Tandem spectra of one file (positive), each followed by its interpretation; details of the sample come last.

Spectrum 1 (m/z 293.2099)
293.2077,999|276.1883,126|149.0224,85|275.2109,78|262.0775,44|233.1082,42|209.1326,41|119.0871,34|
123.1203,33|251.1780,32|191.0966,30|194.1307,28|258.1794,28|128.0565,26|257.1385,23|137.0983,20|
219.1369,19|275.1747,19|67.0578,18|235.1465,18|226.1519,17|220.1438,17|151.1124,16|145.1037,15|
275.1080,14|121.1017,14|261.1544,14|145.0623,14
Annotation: Low-mass fragments fit 151.1124 C10H15O+, 121.1017 C9H13+. No confident formula. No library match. tR 0.6 min.

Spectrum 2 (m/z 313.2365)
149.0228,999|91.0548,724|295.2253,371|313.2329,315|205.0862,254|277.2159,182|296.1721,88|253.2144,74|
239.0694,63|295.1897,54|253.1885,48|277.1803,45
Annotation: C18H33O4+; most likely C18H32O4 as [M+H]+. No structure assigned. tR 0.6 min.
Peak assignments: 91.0548 = C7H7+ | 253.2144 = C16H29O2+ (C2H4O2 lost) | 277.2159 = C18H29O2+ (2 H2O lost) | 295.2253 = C18H31O3+ (H2O lost)

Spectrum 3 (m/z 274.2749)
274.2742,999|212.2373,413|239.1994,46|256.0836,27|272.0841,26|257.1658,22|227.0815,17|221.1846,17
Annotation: Best ion formula, uncertain: C16H36NO2+. tR 0.8 min.
Peak assignments: 212.2373 = C14H30N+ (C2H6O2 lost) | 274.2742 = precursor
Candidates, with the chance of each: Palmitic acid, CCCCCCCCCCCCCCCC(=O)O as [M+NH4]+: 0.11 | 2-[2-(dodecylamino)ethoxy]ethanol, CCCCCCCCCCCCNCCOCCO as [M+H]+: 0.04 | not listed: 0.85

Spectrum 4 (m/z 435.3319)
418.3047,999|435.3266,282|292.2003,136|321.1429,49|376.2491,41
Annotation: Losses from the precursor: NH3 to 418.3047. Tentative formulas, best first: C24H43N4O3+ (score 0.90, explains 60%). Top candidate: [M+H]+ of C24H42N4O3. Assuming C24H43N4O3+: fragment formulas: 418.3047 C24H40N3O3+, 292.2003 C16H26N3O2+. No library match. tR 0.9 min.

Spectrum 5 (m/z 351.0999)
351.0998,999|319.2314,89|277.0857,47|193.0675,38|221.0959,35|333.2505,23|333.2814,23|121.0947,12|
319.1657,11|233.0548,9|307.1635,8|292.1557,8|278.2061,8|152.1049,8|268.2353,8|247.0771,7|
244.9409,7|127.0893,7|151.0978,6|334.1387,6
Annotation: The ion is C19H20KO4+. Another ion of the same compound would help confirm this. tR 1.0 min.

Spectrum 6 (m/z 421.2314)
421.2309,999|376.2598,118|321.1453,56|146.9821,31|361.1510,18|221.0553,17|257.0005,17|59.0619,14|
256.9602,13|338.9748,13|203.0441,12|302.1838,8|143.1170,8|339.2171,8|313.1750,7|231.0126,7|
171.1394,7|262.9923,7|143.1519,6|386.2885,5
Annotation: Best ion formula, uncertain: C18H39NaO7P+. Another ion of the same compound would help confirm this. tR 1.2 min.

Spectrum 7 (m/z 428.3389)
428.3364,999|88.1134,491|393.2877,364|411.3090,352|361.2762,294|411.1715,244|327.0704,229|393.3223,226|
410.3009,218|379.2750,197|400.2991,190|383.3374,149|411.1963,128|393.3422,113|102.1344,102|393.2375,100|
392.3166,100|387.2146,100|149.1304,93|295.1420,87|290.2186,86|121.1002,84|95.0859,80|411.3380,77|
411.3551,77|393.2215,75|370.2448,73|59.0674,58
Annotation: Losses from the precursor: 2 H2O to 392.3166. Low-mass fragments fit 121.1002 C9H13+, 95.0859 C7H11+. No confident formula. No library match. tR 1.3 min.

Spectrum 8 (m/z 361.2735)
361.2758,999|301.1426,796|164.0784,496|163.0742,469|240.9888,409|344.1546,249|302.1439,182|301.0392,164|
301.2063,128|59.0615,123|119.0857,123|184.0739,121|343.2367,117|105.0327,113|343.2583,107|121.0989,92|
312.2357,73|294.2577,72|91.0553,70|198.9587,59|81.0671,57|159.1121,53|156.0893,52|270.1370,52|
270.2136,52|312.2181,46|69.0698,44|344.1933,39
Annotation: Low-mass fragments fit 119.0857 C9H11+, 69.0698 C5H9+. No confident formula. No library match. tR 1.4 min.

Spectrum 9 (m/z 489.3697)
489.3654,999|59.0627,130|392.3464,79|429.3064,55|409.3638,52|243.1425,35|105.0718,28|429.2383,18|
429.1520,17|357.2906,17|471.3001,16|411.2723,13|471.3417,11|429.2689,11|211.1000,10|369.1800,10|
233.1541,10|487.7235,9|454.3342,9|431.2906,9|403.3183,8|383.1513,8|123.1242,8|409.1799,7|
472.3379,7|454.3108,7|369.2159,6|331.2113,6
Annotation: Best ion formula, uncertain: C29H49N2O4+. tR 1.5 min.

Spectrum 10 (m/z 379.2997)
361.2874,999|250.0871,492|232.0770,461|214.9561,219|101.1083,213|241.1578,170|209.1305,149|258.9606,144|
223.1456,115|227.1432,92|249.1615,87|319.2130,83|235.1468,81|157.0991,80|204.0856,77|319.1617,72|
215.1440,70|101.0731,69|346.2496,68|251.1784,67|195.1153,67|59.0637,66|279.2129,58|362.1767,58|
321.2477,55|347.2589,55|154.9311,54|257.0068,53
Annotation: Best ion formula, uncertain: C27H39O+. tR 1.5 min.

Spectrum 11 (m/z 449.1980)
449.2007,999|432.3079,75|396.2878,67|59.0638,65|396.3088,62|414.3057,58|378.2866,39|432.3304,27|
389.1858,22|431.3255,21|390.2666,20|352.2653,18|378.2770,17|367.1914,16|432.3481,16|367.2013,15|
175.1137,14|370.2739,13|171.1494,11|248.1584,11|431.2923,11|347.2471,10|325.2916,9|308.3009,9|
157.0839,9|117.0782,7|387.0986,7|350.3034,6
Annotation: Low-mass fragments fit 171.1494 C9H19N2O+. No confident formula. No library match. tR 1.6 min.

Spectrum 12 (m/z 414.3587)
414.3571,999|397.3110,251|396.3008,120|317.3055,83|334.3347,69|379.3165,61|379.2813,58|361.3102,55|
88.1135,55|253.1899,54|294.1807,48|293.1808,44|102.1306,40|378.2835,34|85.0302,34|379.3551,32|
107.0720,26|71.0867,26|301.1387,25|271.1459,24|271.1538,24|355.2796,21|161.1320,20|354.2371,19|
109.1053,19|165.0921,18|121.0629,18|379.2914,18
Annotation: Best ion formula, uncertain: C24H48NO4+. tR 1.7 min.

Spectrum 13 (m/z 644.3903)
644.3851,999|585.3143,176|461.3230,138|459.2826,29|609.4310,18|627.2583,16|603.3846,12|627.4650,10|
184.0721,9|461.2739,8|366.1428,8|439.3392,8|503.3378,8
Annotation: Tentatively the lipid PC 23:1;O (C31H60NO9P, [M+Na]+). tR 1.8 min.
Peak assignments: 459.2826 = C22H45NaO6P+ | 503.3378 = C30H47O6+ | 585.3143 = C28H51NaO9P+ (C3H9N lost) | 644.3851 = precursor

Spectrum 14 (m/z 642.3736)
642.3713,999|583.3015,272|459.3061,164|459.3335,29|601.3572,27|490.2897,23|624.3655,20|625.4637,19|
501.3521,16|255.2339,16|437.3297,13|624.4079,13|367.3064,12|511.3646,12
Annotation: Best ion formula, uncertain: C31H58NNaO9P+. tR 1.9 min.
Peak assignments: 501.3521 = C29H50NaO5+ | 583.3015 = C28H49NaO9P+ (C3H9N lost) | 624.3655 = C31H56NNaO8P+ (H2O lost) | 642.3713 = precursor

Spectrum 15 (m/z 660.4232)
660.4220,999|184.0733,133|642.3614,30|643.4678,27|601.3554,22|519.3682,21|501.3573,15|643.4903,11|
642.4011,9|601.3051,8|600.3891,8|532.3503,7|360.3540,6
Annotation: Probably PS O-28:3, C34H62NO9P, as [M+H]+. tR 2.0 min.
Peak assignments: 184.0733 = C5H15NO4P+ | 519.3682 = C31H51O6+ | 660.4220 = precursor

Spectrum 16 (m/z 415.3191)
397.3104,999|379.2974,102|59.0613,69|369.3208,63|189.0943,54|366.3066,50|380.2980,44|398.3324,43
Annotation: Losses from the precursor: 2 H2O to 379.2974. Tentative formulas, best first: C27H43O3+ (score 0.73, explains 31%). Assuming C27H43O3+: main product ions: 397.3104 C27H41O2+, 379.2974 C27H39O+. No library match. tR 2.7 min.

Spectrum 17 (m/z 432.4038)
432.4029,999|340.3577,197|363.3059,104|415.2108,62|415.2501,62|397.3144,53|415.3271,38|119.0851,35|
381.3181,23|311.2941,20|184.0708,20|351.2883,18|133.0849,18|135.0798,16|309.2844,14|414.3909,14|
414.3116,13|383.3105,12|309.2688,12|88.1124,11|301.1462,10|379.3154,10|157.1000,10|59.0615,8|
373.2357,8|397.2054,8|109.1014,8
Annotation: Low-mass fragments fit 119.0851 C9H11+, 88.1124 C5H14N+. No confident formula. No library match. tR 3.0 min.

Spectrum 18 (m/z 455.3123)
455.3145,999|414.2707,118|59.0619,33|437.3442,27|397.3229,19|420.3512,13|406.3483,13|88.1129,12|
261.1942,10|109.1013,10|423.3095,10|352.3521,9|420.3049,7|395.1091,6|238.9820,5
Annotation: Best ion formula, uncertain: C27H44NaO4+. Another ion of the same compound would help confirm this. tR 3.1 min.

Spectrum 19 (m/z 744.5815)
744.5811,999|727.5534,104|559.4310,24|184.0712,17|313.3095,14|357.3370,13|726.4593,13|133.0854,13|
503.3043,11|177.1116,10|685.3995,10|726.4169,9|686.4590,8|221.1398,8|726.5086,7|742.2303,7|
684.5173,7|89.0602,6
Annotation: Losses from the precursor: NH3 to 727.5534. Low-mass fragments fit 89.0602 C4H9O2+. No confident formula. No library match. tR 3.1 min.

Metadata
Species: Mus musculus
Study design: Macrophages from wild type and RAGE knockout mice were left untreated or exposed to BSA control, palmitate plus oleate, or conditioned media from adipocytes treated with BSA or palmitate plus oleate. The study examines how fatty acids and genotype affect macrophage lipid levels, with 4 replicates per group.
Sample: material: macrophages; method: QTOF positive mode; genotype: wild type
Project: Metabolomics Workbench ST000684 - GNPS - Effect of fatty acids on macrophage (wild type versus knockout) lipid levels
